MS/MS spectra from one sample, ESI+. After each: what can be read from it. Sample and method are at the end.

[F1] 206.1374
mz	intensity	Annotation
206.137	999	C9H20NO4+ (precursor)
103.075	98	C5H11O2+ loss of C4H9NO2
76.076	79	C3H10NO+ loss of C6H10O3
170.125	71
186.957	68
113.927	37
Interpretation: Tentatively Dexpanthenol, CC(C)(CO)C(O)C(=O)NCCCO or a related isomer (C9H19NO4, [M+H]+). Confidence 0.53. Eluted at 0.8 min.
Structure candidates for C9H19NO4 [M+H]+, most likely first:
- Dexpanthenol, CC(C)(CO)C(O)C(=O)NCCCO, p=0.47
- something else, p=0.53

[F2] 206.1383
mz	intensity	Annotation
206.138	999	C9H20NO4+ (precursor)
188.127	107	C9H18NO3+ loss of H2O
76.078	31
175.117	28
Interpretation: [M+H]+ of C9H19NO4; best candidate, uncertain: Dexpanthenol, CC(C)(CO)C(O)C(=O)NCCCO. Confidence 0.67. Eluted at 1.3 min.
Structure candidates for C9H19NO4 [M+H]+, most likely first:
- Dexpanthenol, CC(C)(CO)C(O)C(=O)NCCCO, p=0.67
- 2-(hydroxymethyl)-6-propylpiperidine-3,4,5-triol, CCCC1NC(CO)C(O)C(O)C1O, p=0.04
- something else, p=0.29

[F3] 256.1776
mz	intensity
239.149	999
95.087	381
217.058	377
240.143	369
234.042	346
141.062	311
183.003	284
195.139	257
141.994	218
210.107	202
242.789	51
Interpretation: Losses from the precursor: NH3 to 239.149. Small ions: 95.087 C7H11+. Eluted at 1.4 min.

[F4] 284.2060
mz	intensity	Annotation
239.150	999	C10H23O6+ loss of C2H7N
284.206	301	C12H30NO6+ (precursor)
240.150	112
127.109	56
133.089	42
Interpretation: Ion C12H30NO6+, likely [M+NH4]+ of C12H26O6; structure open. Likely class: Organooxygen compounds. A better scan would help confirm this. Confidence 0.82. Eluted at 1.7 min.
Structure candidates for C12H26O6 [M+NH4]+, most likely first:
- 3,6,9,12,15-Pentaoxaheptadecan-1-ol, CCOCCOCCOCCOCCOCCO, p=0.44
- something else, p=0.56

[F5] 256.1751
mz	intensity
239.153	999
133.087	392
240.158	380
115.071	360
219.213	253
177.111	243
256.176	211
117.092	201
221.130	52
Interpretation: Ion formula C10H26NO6+; adduct and structure open. A better scan would help confirm this. Some main peaks are unassigned, so the spectrum may be mixed. Eluted at 1.7 min.

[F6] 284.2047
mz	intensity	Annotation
239.148	999	C10H23O6+ loss of C2H7N
284.207	509	C12H30NO6+ (precursor)
75.100	125
242.984	96
240.148	68
265.163	64
133.085	63	C6H13O3+ loss of C6H17NO3
228.124	60
Interpretation: Ion C12H30NO6+, likely [M+NH4]+ of C12H26O6; structure open. Likely class: Organooxygen compounds. A better scan would help confirm this. Confidence 0.78. Eluted at 1.7 min.
Structure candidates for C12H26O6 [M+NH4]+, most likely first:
- 3,6,9,12,15-Pentaoxaheptadecan-1-ol, CCOCCOCCOCCOCCOCCO, p=0.44
- something else, p=0.56

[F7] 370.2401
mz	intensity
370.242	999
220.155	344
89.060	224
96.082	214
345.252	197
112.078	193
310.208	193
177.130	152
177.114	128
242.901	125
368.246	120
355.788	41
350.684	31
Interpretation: Best ion formula, uncertain: C16H36NO8+. A better scan would help confirm this. Eluted at 1.7 min.

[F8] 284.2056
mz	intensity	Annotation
239.149	999	C10H23O6+ loss of C2H7N
284.205	229	C12H30NO6+ (precursor)
240.152	143
133.084	73
226.106	51
89.063	46
188.006	43
Interpretation: Ion C12H30NO6+, likely [M+NH4]+ of C12H26O6; structure open. Likely class: Organooxygen compounds. A better scan would help confirm this. Confidence 0.85. Eluted at 1.8 min.
Structure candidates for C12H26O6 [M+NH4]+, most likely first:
- 3,6,9,12,15-Pentaoxaheptadecan-1-ol, CCOCCOCCOCCOCCOCCO, p=0.49
- something else, p=0.51

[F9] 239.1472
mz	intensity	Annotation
239.149	999	C10H23O6+ (precursor)
89.061	573	C4H9O2+ (piece *CCOCCO)
133.084	110
177.175	87
Interpretation: Likely pentaethylene glycol, OCCOCCOCCOCCOCCO (C10H22O6, [M+H]+). Likely class: Organooxygen compounds. A better scan would help confirm this. Confidence 0.83. Eluted at 1.8 min.
Structure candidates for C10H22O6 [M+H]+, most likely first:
- pentaethylene glycol, OCCOCCOCCOCCOCCO, p=0.83
- something else, p=0.17

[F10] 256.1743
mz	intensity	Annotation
239.150	999	C10H23O6+ loss of NH3
151.095	164	C6H15O4+ (piece *OCCOCCOCCO)
177.111	139	C8H17O4+ (piece *CCOCCOCCOCCO)
133.092	77
99.062	73
97.964	72
237.223	67
219.209	51
240.150	47
Interpretation: Likely pentaethylene glycol, OCCOCCOCCOCCOCCO (C10H22O6, [M+NH4]+). A better scan would help confirm this. Confidence 0.81. Eluted at 1.8 min.
Structure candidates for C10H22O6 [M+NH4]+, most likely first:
- pentaethylene glycol, OCCOCCOCCOCCOCCO, p=0.81
- something else, p=0.19

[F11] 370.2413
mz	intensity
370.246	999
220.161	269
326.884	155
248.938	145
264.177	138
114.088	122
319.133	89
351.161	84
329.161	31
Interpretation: Best ion formula, uncertain: C16H36NO8+. A better scan would help confirm this. Eluted at 1.8 min.

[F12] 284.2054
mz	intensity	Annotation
239.149	999	C10H23O6+ loss of C2H7N
284.207	235	C12H30NO6+ (precursor)
240.154	120
151.095	66	C6H15O4+ loss of C6H15NO2
Interpretation: Ion C12H30NO6+, likely [M+NH4]+ of C12H26O6; structure open. A better scan would help confirm this. Confidence 0.85. Eluted at 1.8 min.
Structure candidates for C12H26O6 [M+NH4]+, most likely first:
- 3,6,9,12,15-Pentaoxaheptadecan-1-ol, CCOCCOCCOCCOCCOCCO, p=0.49
- something else, p=0.51

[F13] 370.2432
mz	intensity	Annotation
370.245	999	C16H36NO8+ (precursor)
132.102	234	C6H14NO2+
114.089	123	C6H12NO+
101.060	121	C5H9O2+
246.067	84
228.119	66
331.223	62
176.127	41	C8H18NO3+ loss of C8H18O5
Interpretation: Ion C16H36NO8+, likely [M+H]+ of C16H35NO8; structure open. A better scan would help confirm this. Confidence 0.87. Eluted at 1.8 min.
Structure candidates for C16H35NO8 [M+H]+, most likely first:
- OCCOCCOCCNCCOCCOCCOCCOCCO, p=0.25
- OCCOCCOCCN(CCOCCO)CCOCCOCCO, p=0.15
- OCCOCCNCCOCCOCCOCCOCCOCCO, p=0.06
- something else, p=0.54

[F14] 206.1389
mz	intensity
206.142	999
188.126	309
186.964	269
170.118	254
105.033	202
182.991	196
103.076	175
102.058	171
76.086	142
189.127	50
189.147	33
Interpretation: Losses from the precursor: 2 H2O to 170.118. Small ions: 76.086 C2H10N3+. Eluted at 1.8 min.

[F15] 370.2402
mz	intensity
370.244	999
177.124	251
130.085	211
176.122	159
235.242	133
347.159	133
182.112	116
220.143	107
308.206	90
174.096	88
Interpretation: Ion formula C16H36NO8+; adduct and structure open. A better scan would help confirm this. Eluted at 1.8 min.

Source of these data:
MS platform: maXis
Sample metadata: run type: blank
Title: skin swabs
Keywords: skin swabs, lesions
